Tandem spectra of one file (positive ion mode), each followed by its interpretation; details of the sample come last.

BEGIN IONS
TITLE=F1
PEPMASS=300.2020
56.9647 98
81.0698 53 C6H9+
81.9578 42
84.9596 94
85.0285 96 C4H5O2+
87.0439 68 C4H7O2+
89.0599 999 C4H9O2+
89.8873 44
90.9477 43
97.0652 37
97.9341 45
102.9700 54
109.0649 24
130.0650 80
188.8773 41
199.0757 219
241.0859 62
253.8505 40
END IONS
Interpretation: Tentatively Hexaethylene glycol, OCCOCCOCCOCCOCCOCCO (C12H26O7, [M+NH4]+). A better scan would help confirm this. Confidence 0.52. CE 50.
Candidates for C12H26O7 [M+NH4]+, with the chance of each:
- Hexaethylene glycol, OCCOCCOCCOCCOCCOCCO, p=0.52
- other, p=0.48

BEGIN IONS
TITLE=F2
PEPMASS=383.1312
56.9648 33
59.0493 293 C3H7O+
69.0334 50 C4H5O+
79.0542 36
84.0804 31
87.0442 999 C4H7O2+
89.0598 224 C4H9O2+
95.0858 28
99.0437 16
103.0389 41 C4H7O3+
118.9714 54
162.9901 32
181.9052 26
192.0908 28
294.8914 19
326.9524 31
END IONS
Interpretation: Likely formula C16H24O9 ([M+Na]+, ion C16H24NaO9+). A better scan would help confirm this. Confidence 0.88. CE 60.

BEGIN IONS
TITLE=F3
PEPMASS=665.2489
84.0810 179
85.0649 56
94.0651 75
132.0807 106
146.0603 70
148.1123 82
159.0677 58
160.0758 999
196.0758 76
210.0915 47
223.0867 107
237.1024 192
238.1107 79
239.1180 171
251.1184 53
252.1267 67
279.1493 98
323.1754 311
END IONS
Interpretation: Small ions: 148.1123 C10H14N+, 132.0807 C9H10N+, 94.0651 C6H8N+, 85.0649 C5H9O+, 84.0810 C5H10N+. Possible markers: 84.0810 (lysine or pipecolate immonium). CE 80.

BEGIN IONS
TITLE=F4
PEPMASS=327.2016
56.9648 98
67.0542 125 C5H7+
81.0697 126 C6H9+
84.9595 86
89.0599 999 C4H9O2+
93.0697 79 C7H9+
95.0491 92 C6H7O+
98.9843 202
123.1168 82 C9H15+
133.0647 67 C9H9O+
133.0857 56 C6H13O3+
137.0595 142 C8H9O2+
152.0619 56
178.2267 194
252.9096 175
270.9210 85
274.1225 63
275.1303 165
END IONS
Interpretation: Tentatively heptaethylene glycol, OCCOCCOCCOCCOCCOCCOCCO (C14H30O8, [M+H]+). Confidence 0.58. CE 50.
Candidates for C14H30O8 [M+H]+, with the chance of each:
- heptaethylene glycol, OCCOCCOCCOCCOCCOCCOCCO, p=0.58
- other, p=0.42

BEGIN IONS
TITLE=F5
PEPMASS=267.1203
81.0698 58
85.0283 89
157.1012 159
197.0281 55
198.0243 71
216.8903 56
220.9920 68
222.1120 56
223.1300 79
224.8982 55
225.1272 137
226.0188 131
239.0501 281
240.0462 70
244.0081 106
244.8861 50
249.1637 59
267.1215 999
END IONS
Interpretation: Precursor loses CO2 to 223.1300. Small ions: 157.1012 C12H13+, 85.0283 C4H5O2+, 81.0698 C6H9+. CE 25.

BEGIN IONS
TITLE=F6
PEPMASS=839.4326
129.1023 64 C6H13N2O+
174.0585 28
178.2280 81
213.1234 39
228.1709 69 C11H22N3O2+
294.9568 30
303.1013 126
306.0821 28
310.1764 999 C15H24N3O4+
374.1749 40
402.1699 261
408.8286 30
544.7928 28
549.0817 28
565.0733 28
621.2996 30
788.2233 29
826.2743 31
END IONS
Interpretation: Ion formula probably C38H63N8O11S+. A better scan would help confirm this. Confidence 0.69. CE 20.

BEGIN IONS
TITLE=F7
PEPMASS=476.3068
89.0598 999 C4H9O2+
104.1274 53
116.1569 47
132.0458 48
133.0858 357 C6H13O3+
233.1639 56
286.6906 54
288.9666 47
331.6548 54
353.7583 50
360.0941 52
368.6732 53
397.9838 49
406.9219 53
END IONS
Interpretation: Likely decaethylene glycol, OCCOCCOCCOCCOCCOCCOCCOCCOCCOCCO (C20H42O11, [M+NH4]+). Likely class: Organooxygen compounds. Confidence 0.83. CE 40.
Candidates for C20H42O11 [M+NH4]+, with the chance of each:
- decaethylene glycol, OCCOCCOCCOCCOCCOCCOCCOCCOCCOCCO, p=0.83
- other, p=0.17

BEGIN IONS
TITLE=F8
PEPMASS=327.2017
56.9648 116
81.0699 92 C6H9+
84.9597 191
87.0440 57 C4H7O2+
89.0599 999 C4H9O2+
95.0491 74 C6H7O+
98.9844 265
105.0699 64 C8H9+
120.9806 64
123.1167 87 C9H15+
131.0491 57 C9H7O+
133.0650 67 C9H9O+
137.0598 265 C8H9O2+
152.0618 76
161.0596 77 C10H9O2+
233.0356 97
252.9102 67
275.1307 91
END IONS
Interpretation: Tentatively heptaethylene glycol, OCCOCCOCCOCCOCCOCCOCCO (C14H30O8, [M+H]+). Confidence 0.65. CE 50.
Candidates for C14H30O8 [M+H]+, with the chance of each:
- heptaethylene glycol, OCCOCCOCCOCCOCCOCCOCCO, p=0.65
- other, p=0.35

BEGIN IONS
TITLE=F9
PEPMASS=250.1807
58.0654 999 C3H8N+
120.0812 166 C8H10N+
126.0221 102
132.0447 45 C8H6NO+
194.1257 40
204.1021 102
225.0430 38
226.9286 198
227.0004 37
227.0222 39
227.0349 38
227.0595 69
227.9262 98
229.8923 68
244.9387 70
244.9791 40
245.0703 110
250.1798 634 precursor
END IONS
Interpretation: Tentatively N,O-Desmethyltramadol, CN(C)CC1CCCCC1(O)c1cccc(O)c1 (C15H23NO2, [M+H]+). Confidence 0.67. CE 25.
Candidates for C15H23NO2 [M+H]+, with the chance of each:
- N,O-Desmethyltramadol, CN(C)CC1CCCCC1(O)c1cccc(O)c1, p=0.67
- other, p=0.33

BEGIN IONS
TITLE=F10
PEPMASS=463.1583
85.0285 84 C4H5O2+
128.0797 48
170.0603 52
178.1182 51
187.0029 55
203.0708 75 C12H11O3+
209.0505 49
245.0697 126
245.1528 53
251.0233 72
261.1356 49
267.0593 151
280.8089 49
287.1260 999 C15H20NaO4+
295.0915 66
303.8736 48
339.8214 45
415.9916 49
END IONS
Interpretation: Ion formula C21H28NaO10+; adduct and structure open. A better scan would help confirm this. Confidence 0.91. CE 40.

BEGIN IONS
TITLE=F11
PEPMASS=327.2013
56.9648 72
67.0541 76 C5H7+
81.0698 170 C6H9+
84.9595 130
89.0597 999 C4H9O2+
93.0698 58 C7H9+
95.0491 75 C6H7O+
98.9840 109
105.0696 88 C8H9+
107.0489 61 C7H7O+
123.1166 69 C9H15+
136.0751 71
137.0594 171 C8H9O2+
152.0618 57
165.0737 58
180.9943 129
234.8998 64
252.9100 196
END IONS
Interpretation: Tentatively heptaethylene glycol, OCCOCCOCCOCCOCCOCCOCCO (C14H30O8, [M+H]+). Likely class: Organooxygen compounds. Confidence 0.59. CE 50.
Candidates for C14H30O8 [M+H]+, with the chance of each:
- heptaethylene glycol, OCCOCCOCCOCCOCCOCCOCCO, p=0.59
- other, p=0.41

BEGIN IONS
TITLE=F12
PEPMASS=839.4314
73.0466 42
129.1022 109 C6H13N2O+
174.0585 48 C7H12NO2S+
194.1897 48 C13H24N+
228.1706 88 C11H22N3O2+
257.7504 40
260.9828 34
303.1011 113
310.1764 999 C15H24N3O4+
320.1666 52 C14H22N7S+
323.9388 48
374.1736 50 C20H20N7O+
402.1690 472
456.9326 50
493.3304 46
558.1358 49
602.3627 40 C33H52N3O5S+
766.5872 50
END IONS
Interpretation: Ion formula probably C38H63N8O11S+. A better scan would help confirm this. Confidence 0.66. CE 20.

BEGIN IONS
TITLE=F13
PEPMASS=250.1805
56.9649 38
58.0653 999 C3H8N+
120.0811 233 C8H10N+
126.0220 87
198.9233 55
204.1020 86
208.9440 39
208.9550 44
209.0488 54
211.9779 49
224.9270 55
226.9269 136
227.0592 115
227.9260 50
232.0968 39
232.1343 38
245.0691 38
250.1802 96 precursor
END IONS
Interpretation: Tentatively N,O-Desmethyltramadol, CN(C)CC1CCCCC1(O)c1cccc(O)c1 (C15H23NO2, [M+H]+). Confidence 0.65. CE 25.
Candidates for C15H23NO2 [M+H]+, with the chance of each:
- N,O-Desmethyltramadol, CN(C)CC1CCCCC1(O)c1cccc(O)c1, p=0.65
- other, p=0.35

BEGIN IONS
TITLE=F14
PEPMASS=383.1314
56.9648 86
59.0493 344 C3H7O+
69.0335 68 C4H5O+
79.0543 36
81.0700 33
84.0811 28
84.9597 28
87.0443 999 C4H7O2+
89.0599 215 C4H9O2+
91.0543 32
95.0856 48 C7H11+
103.0389 58 C4H7O3+
118.9714 82
119.0854 38
130.9319 29
204.0094 29
215.0194 25
371.0049 26
END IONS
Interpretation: Likely formula C16H24O9 ([M+Na]+, ion C16H24NaO9+). A better scan would help confirm this. Confidence 0.88. CE 60.

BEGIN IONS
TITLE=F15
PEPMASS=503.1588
168.1826 20
222.2787 20
242.9028 21
260.9946 20
275.1304 56 C16H20ClN2+
310.0999 24
327.1263 999 C19H20ClN2O+
327.1744 20
328.7945 20
434.9248 20
503.1582 151 precursor
END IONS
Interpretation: [M+H]+ of C25H27ClN2O7; probably O=C(O)C1OC(Oc2cnc3c(c2)CCc2cc(Cl)ccc2C3=C2CCNCC2)C(O)C(O)C1O or a near isomer. Confidence 0.83. CE 25.
Candidates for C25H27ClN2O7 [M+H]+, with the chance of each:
- O=C(O)C1OC(Oc2cnc3c(c2)CCc2cc(Cl)ccc2C3=C2CCNCC2)C(O)C(O)C1O, p=0.83
- other, p=0.17

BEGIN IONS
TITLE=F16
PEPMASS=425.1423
249.1100 224 C12H18NaO4+
249.1468 5
425.1422 999 precursor
END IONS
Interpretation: Ion formula probably C18H26NaO10+. Confidence 0.86. CE 10.

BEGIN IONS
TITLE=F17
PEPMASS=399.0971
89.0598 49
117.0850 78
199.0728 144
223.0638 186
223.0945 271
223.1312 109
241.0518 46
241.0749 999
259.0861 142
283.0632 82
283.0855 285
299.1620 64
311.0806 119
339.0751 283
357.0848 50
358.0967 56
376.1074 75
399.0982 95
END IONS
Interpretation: Precursor loses C2H4O2 to 339.0751, C6H8O6 to 223.0638. CE 20.

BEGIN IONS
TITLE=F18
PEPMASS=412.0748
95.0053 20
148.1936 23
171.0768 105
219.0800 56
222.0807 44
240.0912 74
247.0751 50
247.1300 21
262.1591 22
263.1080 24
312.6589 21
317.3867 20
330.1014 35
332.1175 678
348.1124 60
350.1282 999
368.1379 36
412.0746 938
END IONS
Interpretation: Precursor loses SO3 to 332.1175. Small ions: 171.0768 C7H11N2O3+. CE 25.

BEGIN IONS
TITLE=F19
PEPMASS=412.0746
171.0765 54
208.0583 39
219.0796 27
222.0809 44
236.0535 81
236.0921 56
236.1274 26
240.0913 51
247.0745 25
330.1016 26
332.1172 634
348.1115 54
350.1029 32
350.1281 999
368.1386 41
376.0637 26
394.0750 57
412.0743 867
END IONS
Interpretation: Precursor loses SO3 to 332.1172. Small ions: 171.0765 C7H11N2O3+. CE 25.

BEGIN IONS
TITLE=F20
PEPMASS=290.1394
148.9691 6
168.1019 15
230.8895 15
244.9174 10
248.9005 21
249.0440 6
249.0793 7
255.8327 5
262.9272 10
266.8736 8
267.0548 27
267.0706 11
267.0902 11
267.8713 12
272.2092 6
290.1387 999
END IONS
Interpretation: Ion formula C16H20NO4+; adduct and structure open. CE 10.

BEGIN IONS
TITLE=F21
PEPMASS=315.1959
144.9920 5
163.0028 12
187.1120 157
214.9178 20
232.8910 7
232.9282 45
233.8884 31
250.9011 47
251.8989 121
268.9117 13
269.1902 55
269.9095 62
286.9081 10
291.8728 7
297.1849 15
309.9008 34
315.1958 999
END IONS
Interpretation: [M+H]+ of C20H26O3; probably CC(C)c1ccc2c(c1)C(=O)CC1C(C)(C(=O)O)CCCC21C or a near isomer. CE 15.

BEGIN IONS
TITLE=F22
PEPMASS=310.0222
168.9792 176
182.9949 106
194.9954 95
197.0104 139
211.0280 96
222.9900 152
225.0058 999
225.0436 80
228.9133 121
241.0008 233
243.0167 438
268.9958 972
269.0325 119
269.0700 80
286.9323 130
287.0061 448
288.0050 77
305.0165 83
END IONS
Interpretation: Unassigned. CE 25.

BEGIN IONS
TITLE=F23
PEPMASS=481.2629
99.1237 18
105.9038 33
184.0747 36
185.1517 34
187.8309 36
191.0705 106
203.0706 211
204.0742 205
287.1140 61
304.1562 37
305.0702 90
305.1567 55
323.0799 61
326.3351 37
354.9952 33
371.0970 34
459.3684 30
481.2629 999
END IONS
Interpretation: Ion formula probably C20H42NaO11+. This ion alone may not settle the call. CE 40.

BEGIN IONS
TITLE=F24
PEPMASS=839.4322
87.9279 50
129.1023 72 C6H13N2O+
134.8231 44
168.1470 49
178.2257 84
286.7792 46
303.1012 141
310.1762 999 C15H24N3O4+
316.7155 45
342.2991 45
374.1754 73
402.1695 356
438.2708 52
479.9309 41
627.3121 51
674.1839 43
722.4237 44
770.6072 43
END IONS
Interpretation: Ion formula probably C38H63N8O11S+. A better scan would help confirm this. Confidence 0.67. CE 20.

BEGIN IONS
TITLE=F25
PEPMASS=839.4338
129.1024 84 C6H13N2O+
152.9411 37
213.1233 38
228.1709 67 C11H22N3O2+
245.1711 32
303.1010 159
310.1765 999 C15H24N3O4+
374.1748 38
402.1694 310 C17H28N3O6S+
437.8546 35
453.7349 35
456.4074 38
577.6223 37
609.3172 33
632.9784 43
663.5518 34
744.2949 36
835.6359 35
END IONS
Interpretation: Ion formula probably C38H63N8O11S+. A better scan would help confirm this. Confidence 0.72. CE 20.

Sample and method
Species named by the depositors: Homo sapiens
Dataset: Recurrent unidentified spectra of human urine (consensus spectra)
